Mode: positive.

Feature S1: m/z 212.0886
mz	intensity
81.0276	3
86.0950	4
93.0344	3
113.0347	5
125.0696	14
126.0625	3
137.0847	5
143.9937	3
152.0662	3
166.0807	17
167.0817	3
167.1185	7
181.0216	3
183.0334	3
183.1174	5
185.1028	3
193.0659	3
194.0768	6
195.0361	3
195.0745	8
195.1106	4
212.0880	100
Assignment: Ion formula C8H15NNaO4+; adduct and structure open. This ion alone may not settle the call. Retention 31 s.

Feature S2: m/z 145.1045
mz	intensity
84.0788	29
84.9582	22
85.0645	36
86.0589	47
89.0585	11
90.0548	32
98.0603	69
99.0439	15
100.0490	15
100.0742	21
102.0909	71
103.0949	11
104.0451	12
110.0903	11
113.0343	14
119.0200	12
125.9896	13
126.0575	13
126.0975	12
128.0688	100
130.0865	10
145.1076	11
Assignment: Unassigned. Retention 33 s.

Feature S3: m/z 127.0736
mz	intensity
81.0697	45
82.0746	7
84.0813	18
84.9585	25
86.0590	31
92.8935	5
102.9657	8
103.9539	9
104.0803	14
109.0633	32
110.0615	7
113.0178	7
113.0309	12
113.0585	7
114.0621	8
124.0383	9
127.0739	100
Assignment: Precursor loses H2O to 109.0633. Low-mass fragments fit 86.0590 C4H8NO+, 81.0697 C6H9+. Retention 33 s.

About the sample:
Sample origin: Homo sapiens
MS platform: maXis
Study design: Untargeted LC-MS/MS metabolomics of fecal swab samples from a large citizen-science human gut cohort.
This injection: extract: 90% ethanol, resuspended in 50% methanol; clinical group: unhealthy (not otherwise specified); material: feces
Data set: AmericanGut3K dataset
